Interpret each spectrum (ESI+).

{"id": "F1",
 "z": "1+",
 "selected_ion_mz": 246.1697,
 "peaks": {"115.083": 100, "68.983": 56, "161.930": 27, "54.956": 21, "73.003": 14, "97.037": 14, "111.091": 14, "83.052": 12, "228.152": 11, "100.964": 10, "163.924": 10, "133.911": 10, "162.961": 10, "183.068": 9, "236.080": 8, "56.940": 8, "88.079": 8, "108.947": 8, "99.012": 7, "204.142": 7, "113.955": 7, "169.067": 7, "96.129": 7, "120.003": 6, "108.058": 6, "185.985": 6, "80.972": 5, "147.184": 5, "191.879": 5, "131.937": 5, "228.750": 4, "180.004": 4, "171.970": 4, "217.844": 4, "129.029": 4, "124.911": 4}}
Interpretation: Ion formula probably C12H24NO4+. This scan alone may not settle the call. Much of the strong signal is not assigned to this ion. RT = 44.6 min

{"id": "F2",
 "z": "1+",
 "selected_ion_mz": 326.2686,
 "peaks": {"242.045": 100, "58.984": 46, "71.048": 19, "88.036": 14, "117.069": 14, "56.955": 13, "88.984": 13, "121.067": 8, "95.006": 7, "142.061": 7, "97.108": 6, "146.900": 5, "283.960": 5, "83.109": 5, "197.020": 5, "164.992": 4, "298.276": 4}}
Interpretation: No confident formula. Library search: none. RT = 44.6 min

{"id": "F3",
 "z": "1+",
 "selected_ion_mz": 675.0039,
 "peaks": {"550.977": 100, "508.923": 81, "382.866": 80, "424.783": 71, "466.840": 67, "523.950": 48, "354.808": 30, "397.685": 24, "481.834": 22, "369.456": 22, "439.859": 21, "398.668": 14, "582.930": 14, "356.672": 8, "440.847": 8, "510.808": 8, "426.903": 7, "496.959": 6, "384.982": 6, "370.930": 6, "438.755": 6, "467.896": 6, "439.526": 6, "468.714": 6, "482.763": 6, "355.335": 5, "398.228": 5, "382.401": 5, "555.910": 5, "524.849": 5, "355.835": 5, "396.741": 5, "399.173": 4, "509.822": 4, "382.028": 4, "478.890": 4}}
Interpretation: Likely inorganic or metal-containing ion. RT = 44.6 min

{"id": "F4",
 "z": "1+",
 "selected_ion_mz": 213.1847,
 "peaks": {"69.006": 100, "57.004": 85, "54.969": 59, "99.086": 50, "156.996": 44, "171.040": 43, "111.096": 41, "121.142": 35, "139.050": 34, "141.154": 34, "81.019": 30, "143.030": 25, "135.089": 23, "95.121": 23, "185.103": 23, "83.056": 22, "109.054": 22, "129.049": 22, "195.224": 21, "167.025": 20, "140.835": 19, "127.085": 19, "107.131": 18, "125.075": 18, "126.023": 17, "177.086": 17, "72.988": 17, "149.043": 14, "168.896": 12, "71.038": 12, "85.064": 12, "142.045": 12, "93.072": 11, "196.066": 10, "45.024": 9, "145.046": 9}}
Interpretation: No confident formula. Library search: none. RT = 44.5 min

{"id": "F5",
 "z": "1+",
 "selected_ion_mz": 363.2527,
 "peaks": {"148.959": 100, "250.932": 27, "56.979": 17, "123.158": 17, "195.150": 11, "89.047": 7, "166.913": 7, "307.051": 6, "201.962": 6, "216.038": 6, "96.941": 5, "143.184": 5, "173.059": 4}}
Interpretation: Ion formula probably C22H35O4+. Much of the strong signal is not assigned to this ion. RT = 44.7 min

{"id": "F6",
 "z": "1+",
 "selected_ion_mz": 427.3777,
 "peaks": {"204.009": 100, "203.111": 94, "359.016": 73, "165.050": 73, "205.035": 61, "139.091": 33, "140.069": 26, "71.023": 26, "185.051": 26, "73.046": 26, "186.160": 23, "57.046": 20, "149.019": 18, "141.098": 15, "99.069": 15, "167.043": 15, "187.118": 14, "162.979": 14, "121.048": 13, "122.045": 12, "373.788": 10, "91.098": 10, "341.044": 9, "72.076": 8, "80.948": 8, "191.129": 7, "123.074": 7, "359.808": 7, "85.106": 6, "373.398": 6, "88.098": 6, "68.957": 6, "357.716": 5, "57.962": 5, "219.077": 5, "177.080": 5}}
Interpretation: The ion is C26H51O4+. This scan alone may not settle the call. Much of the strong signal is not assigned to this ion. RT = 44.6 min

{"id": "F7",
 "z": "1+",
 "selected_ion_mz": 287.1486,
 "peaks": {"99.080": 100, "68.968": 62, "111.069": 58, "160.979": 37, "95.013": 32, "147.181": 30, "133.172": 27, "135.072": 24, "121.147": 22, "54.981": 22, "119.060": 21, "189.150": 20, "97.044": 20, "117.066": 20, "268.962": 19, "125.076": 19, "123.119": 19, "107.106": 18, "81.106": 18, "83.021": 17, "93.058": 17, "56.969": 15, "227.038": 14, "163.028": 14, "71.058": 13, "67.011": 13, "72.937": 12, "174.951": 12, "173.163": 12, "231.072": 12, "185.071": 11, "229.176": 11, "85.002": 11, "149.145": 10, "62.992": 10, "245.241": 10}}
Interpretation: No confident formula. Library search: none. RT = 44.5 min

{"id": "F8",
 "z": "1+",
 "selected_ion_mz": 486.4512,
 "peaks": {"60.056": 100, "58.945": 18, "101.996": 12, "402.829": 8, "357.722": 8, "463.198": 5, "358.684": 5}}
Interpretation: Ion formula probably C29H60NO4+. RT = 44.7 min

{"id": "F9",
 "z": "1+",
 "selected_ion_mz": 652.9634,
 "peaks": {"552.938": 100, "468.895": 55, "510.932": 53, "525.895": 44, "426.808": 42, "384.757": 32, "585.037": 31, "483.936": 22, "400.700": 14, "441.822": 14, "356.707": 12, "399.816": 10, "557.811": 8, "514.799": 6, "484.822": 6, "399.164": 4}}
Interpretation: Likely inorganic or metal-containing ion. RT = 44.6 min

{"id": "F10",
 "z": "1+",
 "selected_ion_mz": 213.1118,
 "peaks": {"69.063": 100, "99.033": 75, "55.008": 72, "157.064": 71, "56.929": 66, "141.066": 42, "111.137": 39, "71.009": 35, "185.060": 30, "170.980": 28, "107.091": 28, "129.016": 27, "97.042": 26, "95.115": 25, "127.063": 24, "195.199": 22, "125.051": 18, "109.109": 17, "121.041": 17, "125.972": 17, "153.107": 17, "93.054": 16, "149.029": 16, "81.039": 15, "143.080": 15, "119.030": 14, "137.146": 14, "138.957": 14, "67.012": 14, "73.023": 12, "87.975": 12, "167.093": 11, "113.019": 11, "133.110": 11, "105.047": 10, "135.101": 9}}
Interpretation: No confident formula. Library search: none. RT = 44.6 min

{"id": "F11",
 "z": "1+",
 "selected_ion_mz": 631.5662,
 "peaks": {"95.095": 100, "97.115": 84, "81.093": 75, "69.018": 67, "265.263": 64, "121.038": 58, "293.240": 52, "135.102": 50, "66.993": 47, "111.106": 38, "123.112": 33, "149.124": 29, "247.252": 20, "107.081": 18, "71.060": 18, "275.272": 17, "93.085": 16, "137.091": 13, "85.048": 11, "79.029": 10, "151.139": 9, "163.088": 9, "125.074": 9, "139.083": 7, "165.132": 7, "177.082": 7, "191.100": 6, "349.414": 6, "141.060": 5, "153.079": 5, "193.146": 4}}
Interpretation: No confident formula. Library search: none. RT = 44.7 min

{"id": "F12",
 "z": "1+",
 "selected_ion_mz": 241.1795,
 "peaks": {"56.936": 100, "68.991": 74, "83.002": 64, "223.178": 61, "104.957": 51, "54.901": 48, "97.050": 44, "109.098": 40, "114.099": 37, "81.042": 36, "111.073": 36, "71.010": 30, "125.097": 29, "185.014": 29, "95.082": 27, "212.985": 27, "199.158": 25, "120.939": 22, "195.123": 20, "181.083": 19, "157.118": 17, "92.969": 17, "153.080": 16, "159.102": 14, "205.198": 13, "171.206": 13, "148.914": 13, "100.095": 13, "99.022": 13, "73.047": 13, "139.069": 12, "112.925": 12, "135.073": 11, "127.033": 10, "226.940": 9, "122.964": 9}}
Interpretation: No confident formula. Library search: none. RT = 44.6 min

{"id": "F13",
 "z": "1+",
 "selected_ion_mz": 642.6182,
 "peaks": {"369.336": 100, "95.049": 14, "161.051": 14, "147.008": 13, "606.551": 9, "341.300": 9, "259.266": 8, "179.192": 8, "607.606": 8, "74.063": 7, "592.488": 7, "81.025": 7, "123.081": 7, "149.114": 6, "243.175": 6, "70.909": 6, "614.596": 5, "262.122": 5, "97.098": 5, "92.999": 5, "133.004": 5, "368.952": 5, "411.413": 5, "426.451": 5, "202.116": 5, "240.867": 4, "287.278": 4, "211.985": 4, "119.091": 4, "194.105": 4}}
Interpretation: Ion formula probably C43H80NO2+. RT = 44.6 min

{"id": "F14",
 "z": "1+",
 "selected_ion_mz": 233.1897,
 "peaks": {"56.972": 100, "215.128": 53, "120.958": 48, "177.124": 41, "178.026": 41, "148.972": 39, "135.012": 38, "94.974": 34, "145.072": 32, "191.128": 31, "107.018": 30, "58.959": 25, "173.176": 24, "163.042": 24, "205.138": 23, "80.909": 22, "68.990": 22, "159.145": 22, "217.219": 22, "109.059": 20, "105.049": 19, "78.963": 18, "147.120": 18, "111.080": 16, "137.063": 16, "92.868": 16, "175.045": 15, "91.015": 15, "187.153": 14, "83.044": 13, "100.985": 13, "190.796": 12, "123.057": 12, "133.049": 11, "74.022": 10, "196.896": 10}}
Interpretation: No confident formula. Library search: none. RT = 44.6 min

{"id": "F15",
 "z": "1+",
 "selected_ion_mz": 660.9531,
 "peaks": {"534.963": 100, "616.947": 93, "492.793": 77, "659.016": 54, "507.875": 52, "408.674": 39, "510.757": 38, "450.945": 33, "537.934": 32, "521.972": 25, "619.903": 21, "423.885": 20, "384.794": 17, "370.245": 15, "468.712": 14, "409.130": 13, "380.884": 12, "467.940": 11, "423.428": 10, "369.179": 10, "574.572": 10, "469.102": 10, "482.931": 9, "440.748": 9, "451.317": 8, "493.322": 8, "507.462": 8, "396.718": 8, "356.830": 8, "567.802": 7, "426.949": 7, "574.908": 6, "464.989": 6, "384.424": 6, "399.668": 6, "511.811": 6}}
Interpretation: Likely inorganic or metal-containing ion. RT = 44.6 min

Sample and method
Organism: Homo sapiens
Mass spectrometer: Orbitrap Eclipse
Study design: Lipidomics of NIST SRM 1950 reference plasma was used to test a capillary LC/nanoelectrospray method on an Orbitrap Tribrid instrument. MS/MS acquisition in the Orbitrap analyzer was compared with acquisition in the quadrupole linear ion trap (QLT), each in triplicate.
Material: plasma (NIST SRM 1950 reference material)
Method: MS/MS in quadrupole linear ion trap
Dataset: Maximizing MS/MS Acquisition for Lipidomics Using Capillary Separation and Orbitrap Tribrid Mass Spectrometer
